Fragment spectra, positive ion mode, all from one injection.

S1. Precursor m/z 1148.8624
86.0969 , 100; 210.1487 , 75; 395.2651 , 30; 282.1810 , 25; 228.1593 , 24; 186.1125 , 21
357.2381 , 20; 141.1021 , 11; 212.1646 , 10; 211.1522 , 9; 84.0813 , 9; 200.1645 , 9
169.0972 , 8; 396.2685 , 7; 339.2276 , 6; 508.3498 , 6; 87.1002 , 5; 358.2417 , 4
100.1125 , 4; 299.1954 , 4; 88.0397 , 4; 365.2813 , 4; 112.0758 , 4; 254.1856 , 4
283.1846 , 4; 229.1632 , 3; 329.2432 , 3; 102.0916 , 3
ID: Small ions: 169.0972 C8H13N2O2+, 141.1021 C7H13N2O+, 86.0969 C5H12N+, 84.0813 C5H10N+. Commonly read as 86.0969 (leucine or isoleucine immonium), though other structures fit. Observed at 646 s.

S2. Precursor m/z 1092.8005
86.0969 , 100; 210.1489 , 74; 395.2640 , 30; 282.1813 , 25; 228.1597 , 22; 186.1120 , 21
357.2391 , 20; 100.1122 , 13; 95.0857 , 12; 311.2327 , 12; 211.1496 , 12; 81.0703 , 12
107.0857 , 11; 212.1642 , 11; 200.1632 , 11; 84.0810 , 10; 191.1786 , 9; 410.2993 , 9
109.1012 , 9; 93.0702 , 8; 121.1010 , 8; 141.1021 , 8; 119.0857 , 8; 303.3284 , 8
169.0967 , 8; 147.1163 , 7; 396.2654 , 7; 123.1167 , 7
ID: Tentatively CCC(C)CC(C)CC(C)CC1NC(=O)C(C(C)C)N(C)C(=O)C(C(C)CC)OC(=O)C(C(C)(C)O)N(C)C(=O)C(CC(C)C)NC(=O)C(C(C)C)N(C)C(=O)C(C(C)CC)NC(=O)C2CCCN2C(=O)CN(C)C1=O or a related isomer (C57H102N8O11, [M+NH4]+). Estimated probability 0.52. Observed at 646 s.
Ranked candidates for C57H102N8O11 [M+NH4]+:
  CCC(C)CC(C)CC(C)CC1NC(=O)C(C(C)C)N(C)C(=O)C(C(C)CC)OC(=O)C(C(C)(C)O)N(C)C(=O)C(CC(C)C)NC(=O)C(C(C)C)N(C)C(=O)C(C(C)CC)NC(=O)C2CCCN2C(=O)CN(C)C1=O: 0.43
  other: 0.57
Peak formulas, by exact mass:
  81.0703 C6H9+
  84.0810 C5H10N+
  86.0969 C5H12N+
  93.0702 C7H9+
  95.0857 C7H11+
  100.1122 C6H14N+
  107.0857 C8H11+
  109.1012 C8H13+
  119.0857 C9H11+
  141.1021 C7H13N2O+
  169.0967 C8H13N2O2+
  186.1120 C9H16NO3+
  210.1489 C12H20NO2+
  212.1642 C12H22NO2+
  228.1597 C12H22NO3+
  282.1813 C14H24N3O3+
  311.2327 C17H31N2O3+
  395.2640 C19H39O8+
  410.2993 C18H36N9O2+

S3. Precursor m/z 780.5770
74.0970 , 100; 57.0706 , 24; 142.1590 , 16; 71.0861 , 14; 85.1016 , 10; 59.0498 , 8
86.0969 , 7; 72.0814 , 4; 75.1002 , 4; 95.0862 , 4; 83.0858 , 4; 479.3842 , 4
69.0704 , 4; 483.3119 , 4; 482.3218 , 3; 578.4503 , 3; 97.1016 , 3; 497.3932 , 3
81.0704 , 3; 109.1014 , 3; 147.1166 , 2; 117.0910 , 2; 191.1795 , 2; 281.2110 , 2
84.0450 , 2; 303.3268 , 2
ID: Small ions: 142.1590 C9H20N+, 86.0969 C5H12N+, 85.1016 C6H13+, 74.0970 C4H12N+. Observed at 646 s.

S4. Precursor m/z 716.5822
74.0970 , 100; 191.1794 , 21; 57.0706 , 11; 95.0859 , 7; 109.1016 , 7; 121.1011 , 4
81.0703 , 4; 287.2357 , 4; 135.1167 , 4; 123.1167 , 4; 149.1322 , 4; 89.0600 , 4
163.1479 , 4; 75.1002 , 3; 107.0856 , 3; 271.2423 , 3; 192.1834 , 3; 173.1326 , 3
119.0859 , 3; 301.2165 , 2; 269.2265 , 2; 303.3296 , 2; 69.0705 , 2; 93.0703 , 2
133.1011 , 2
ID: Formula candidates: C44H78NO6+ (score 0.88, explains 83%). If C44H78NO6+: main product ions: 191.1794 C14H23+, 109.1016 C8H13+, 95.0859 C7H11+, 81.0703 C6H9+, 57.0706 C4H9+. Observed at 647 s.

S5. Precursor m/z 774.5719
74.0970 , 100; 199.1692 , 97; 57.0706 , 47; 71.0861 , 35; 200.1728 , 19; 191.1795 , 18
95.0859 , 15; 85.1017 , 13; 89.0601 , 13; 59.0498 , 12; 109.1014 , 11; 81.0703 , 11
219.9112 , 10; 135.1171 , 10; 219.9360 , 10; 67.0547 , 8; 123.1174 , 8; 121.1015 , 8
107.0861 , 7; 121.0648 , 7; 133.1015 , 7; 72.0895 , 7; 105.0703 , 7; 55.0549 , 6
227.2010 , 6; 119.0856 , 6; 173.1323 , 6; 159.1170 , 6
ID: Small ions: 173.1323 C13H17+, 121.0648 C8H9O+, 119.0856 C9H11+, 109.1014 C8H13+, 107.0861 C8H11+, 105.0703 C8H9+, 95.0859 C7H11+, 89.0601 C4H9O2+, 85.1017 C6H13+, 81.0703 C6H9+, 74.0970 C4H12N+, 67.0547 C5H7+. Observed at 647 s.

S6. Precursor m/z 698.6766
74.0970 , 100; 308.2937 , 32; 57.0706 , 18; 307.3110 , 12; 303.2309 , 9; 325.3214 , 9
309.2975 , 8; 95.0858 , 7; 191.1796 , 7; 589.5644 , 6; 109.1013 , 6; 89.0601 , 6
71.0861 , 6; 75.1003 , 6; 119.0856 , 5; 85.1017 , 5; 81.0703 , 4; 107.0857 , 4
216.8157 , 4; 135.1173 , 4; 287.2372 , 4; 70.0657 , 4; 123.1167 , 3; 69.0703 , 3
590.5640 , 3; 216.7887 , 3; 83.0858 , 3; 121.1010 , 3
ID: Small ions: 119.0856 C9H11+, 109.1013 C8H13+, 95.0858 C7H11+, 89.0601 C4H9O2+, 74.0970 C4H12N+, 71.0861 C5H11+. Observed at 649 s.

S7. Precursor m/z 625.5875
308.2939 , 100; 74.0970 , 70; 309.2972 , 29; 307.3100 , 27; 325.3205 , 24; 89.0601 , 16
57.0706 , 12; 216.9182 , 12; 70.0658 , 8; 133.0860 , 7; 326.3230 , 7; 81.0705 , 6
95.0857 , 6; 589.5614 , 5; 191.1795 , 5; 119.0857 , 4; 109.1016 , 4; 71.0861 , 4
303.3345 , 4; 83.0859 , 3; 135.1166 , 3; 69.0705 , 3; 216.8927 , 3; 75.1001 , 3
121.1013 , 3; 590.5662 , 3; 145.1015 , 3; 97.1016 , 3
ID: Likely formula C38H76N2O4 ([M+H]+, ion C38H77N2O4+). Observed at 649 s.

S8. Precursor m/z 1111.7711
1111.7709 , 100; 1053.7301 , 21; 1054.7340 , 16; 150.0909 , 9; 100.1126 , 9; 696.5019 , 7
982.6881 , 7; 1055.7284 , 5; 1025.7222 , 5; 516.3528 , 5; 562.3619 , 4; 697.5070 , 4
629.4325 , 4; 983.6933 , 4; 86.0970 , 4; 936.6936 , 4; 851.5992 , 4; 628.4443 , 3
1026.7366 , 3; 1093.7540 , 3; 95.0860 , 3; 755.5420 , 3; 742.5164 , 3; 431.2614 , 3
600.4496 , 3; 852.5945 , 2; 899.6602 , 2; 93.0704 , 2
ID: Small ions: 100.1126 C6H14N+, 95.0860 C7H11+, 93.0704 C7H9+, 86.0970 C5H12N+. Commonly read as 86.0970 (leucine or isoleucine immonium), though other structures fit. Observed at 651 s.

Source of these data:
Source given for the study: environmental samples
Instrument: Q Exactive HF
Preparation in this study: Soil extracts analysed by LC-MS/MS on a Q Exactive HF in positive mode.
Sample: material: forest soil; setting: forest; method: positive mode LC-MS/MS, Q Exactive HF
Dataset: Tuebingen Forest Soil Meta-Metabolome
Keywords: Soil, Meta-Metabolome
